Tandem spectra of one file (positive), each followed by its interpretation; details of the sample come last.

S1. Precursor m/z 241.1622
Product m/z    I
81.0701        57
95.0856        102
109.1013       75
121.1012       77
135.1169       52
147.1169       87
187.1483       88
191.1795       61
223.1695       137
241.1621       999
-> Low-mass fragments fit 135.1169 C10H15+, 121.1012 C9H13+, 109.1013 C8H13+, 95.0856 C7H11+, 81.0701 C6H9+. It comes off at 539 s.

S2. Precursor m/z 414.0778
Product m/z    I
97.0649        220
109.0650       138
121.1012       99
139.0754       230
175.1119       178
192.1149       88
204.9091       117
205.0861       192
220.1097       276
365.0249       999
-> Candidate ion formulas, none certain: C15H16N3O11+, score 0.75. Top candidate: [M+H]+ of C15H15N3O11. Under C15H16N3O11+: assigned ions: 365.0249 C14H9N2O10+, 205.0861 C12H13O3+, 175.1119 C12H15O+, 139.0754 C8H11O2+, 121.1012 C9H13+, 109.0650 C7H9O+, 97.0649 C6H9O+. It comes off at 542 s.

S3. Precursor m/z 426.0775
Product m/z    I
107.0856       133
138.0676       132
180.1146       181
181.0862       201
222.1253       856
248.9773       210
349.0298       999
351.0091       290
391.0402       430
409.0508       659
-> Candidate ion formulas, none certain: C12H22NNaO12P+, score 0.51; C19H21ClNO6S+, score 0.39. Top candidate: [M+Na]+ of C12H22NO12P. Under C12H22NNaO12P+: fragment formulas: 409.0508 C12H19NaO12P+, 351.0091 C9H13NaO11P+, 349.0298 C10H15NaO10P+, 248.9773 C5H7NaO8P+, 181.0862 C10H13O3+, 107.0856 C8H11+. Losses from the precursor: NH3 to 409.0508, H2O + NH3 to 391.0402. It comes off at 554 s.

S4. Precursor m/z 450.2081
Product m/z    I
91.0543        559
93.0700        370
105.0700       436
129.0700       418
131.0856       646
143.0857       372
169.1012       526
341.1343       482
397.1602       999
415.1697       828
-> Low-mass fragments fit 169.1012 C13H13+, 143.0857 C11H11+, 131.0856 C10H11+, 129.0700 C10H9+, 105.0700 C8H9+, 93.0700 C7H9+, 91.0543 C7H7+. Often a marker: 91.0543 (benzyl or tropylium); isomers are possible. It comes off at 562 s.

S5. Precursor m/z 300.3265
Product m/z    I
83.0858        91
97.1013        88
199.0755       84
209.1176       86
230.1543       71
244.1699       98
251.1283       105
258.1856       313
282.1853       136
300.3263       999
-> Low-mass fragments fit 97.1013 C7H13+, 83.0858 C6H11+. It comes off at 562 s.

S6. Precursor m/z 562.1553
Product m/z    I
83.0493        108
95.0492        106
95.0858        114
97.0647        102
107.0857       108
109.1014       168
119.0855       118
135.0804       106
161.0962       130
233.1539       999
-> Candidate ion formulas, none certain: C26H28NO13+, score 0.78. Under C26H28NO13+: main product ions: 233.1539 C15H21O2+, 161.0962 C11H13O+, 135.0804 C9H11O+, 119.0855 C9H11+, 109.1014 C8H13+, 107.0857 C8H11+, 97.0647 C6H9O+, 95.0858 C7H11+, 95.0492 C6H7O+, 83.0493 C5H7O+. It comes off at 564 s.

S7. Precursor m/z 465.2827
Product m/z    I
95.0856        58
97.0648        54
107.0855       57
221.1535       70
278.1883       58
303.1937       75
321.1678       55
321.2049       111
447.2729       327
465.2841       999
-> Ion C24H42NaO7+, likely [M+Na]+ of C24H42O7; structure open. This scan alone may not settle the call. It comes off at 570 s.
Fragment ions: 95.0856 = C7H11+ | 97.0648 = C6H9O+ | 107.0855 = C8H11+ | 221.1535 = C14H21O2+ | 278.1883 = C17H26O3+• | 303.1937 = C17H28NaO3+ | 321.1678 = C16H26NaO5+ | 447.2729 = C24H40NaO6+ (loss of H2O) | 465.2841 = C24H42NaO7+ (precursor)

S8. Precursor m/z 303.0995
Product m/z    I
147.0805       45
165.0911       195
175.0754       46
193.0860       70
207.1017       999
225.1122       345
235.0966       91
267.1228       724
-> Ion C15H20KO4+, likely [M+K]+ of C15H20O4; structure open. This ion alone may not settle the call. It comes off at 572 s.
Fragment ions: 147.0805 = C10H11O+ | 165.0911 = C10H13O2+ | 175.0754 = C11H11O2+ | 193.0860 = C11H13O3+ | 207.1017 = C12H15O3+ (loss of C3H5KO) | 225.1122 = C12H17O4+ (loss of C3H3K) | 235.0966 = C13H15O4+ (loss of C2H5K)

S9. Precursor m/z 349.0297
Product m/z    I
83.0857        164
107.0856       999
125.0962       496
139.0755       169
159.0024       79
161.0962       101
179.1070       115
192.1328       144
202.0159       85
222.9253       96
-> Candidate ion formulas, none certain: C14H14BrN4O2+, score 0.31. Low-mass fragments fit 139.0755 C8H11O2+, 125.0962 C8H13O+, 107.0856 C8H11+, 83.0857 C6H11+. It comes off at 576 s.

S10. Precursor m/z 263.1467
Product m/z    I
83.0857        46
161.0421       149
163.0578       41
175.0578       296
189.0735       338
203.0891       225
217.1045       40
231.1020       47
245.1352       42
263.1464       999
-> Ion C16H23OS+, likely [M+H]+ of C16H22OS; structure open. It comes off at 578 s.
Fragment ions: 83.0857 = C6H11+ | 161.0421 = C10H9S+ | 163.0578 = C10H11S+ | 175.0578 = C11H11S+ (loss of C5H12O) | 189.0735 = C12H13S+ (loss of C4H10O) | 203.0891 = C13H15S+ (loss of C3H8O) | 217.1045 = C14H17S+ (loss of C2H6O) | 245.1352 = C16H21S+ (loss of H2O) | 263.1464 = C16H23OS+ (precursor)
Structure candidates for C16H22OS [M+H]+, most likely first: CC1(C)CCCC2(C)c3ccccc3S(=O)CC12 (in silico): 11% | none of these: 89%

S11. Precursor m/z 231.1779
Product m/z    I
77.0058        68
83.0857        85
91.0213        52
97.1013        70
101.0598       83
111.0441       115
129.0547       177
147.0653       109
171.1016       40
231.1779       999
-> Ion formula probably C13H27OS+. This spectrum alone may not be enough to confirm it. It comes off at 583 s.
Fragment ions: 77.0058 = C2H5OS+ | 83.0857 = C6H11+ | 91.0213 = C3H7OS+ | 97.1013 = C7H13+ | 231.1779 = C13H27OS+ (precursor)

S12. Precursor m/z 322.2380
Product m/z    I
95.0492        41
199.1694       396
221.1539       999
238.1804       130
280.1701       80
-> Ion formula probably C19H32NO3+. It comes off at 584 s.
Fragment ions: 95.0492 = C6H7O+ | 199.1694 = C12H23O2+ | 221.1539 = C14H21O2+ | 238.1804 = C14H24NO2+ (loss of C5H8O)

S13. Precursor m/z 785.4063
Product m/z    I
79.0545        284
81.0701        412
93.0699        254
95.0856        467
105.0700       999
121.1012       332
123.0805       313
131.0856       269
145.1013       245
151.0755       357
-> Low-mass fragments fit 151.0755 C9H11O2+, 145.1013 C11H13+, 131.0856 C10H11+, 123.0805 C8H11O+, 121.1012 C9H13+, 105.0700 C8H9+, 95.0856 C7H11+, 93.0699 C7H9+, 81.0701 C6H9+, 79.0545 C6H7+. It comes off at 588 s.

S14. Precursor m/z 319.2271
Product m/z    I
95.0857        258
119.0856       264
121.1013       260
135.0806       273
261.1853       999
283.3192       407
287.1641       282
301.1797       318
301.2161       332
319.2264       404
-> Ion C20H31O3+, likely [M+H]+ of C20H30O3; structure open. It comes off at 591 s.
Fragment ions: 95.0857 = C7H11+ | 119.0856 = C9H11+ | 121.1013 = C9H13+ | 135.0806 = C9H11O+ | 261.1853 = C17H25O2+ (loss of C3H6O) | 301.2161 = C20H29O2+ (loss of H2O) | 319.2264 = C20H31O3+ (precursor)
Structure candidates for C20H30O3 [M+H]+, most likely first: Steviol, C=C1CC23CCC4C(C)(C(=O)O)CCCC4(C)C2CCC1(O)C3: 16% | 7alpha-Hydroxykaur-16-en-19-oic acid, C=C1CC23CC1CCC2C1(C)CCCC(C)(C(=O)O)C1CC3O: 10% | C=CC1(C)C=C2CCC3C(C)(C(=O)O)CCCC3(C)C2CC1O: 5% | none of these: 69%

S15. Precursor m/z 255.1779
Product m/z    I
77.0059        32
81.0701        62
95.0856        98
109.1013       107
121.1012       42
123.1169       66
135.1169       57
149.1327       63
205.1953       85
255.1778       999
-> Ion formula probably C15H27OS+. It comes off at 594 s.
Fragment ions: 77.0059 = C2H5OS+ | 81.0701 = C6H9+ | 95.0856 = C7H11+ | 109.1013 = C8H13+ | 121.1012 = C9H13+ | 123.1169 = C9H15+ | 135.1169 = C10H15+ | 149.1327 = C11H17+ | 205.1953 = C15H25+ (loss of H2OS) | 255.1778 = C15H27OS+ (precursor)

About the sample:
Source given for the study: Ocean Environmental Samples
MS platform: Q Exactive
Method: Q Exactive LC-MS
Study: 220420 PlumesBlooms EnvMetabOrbi
Repository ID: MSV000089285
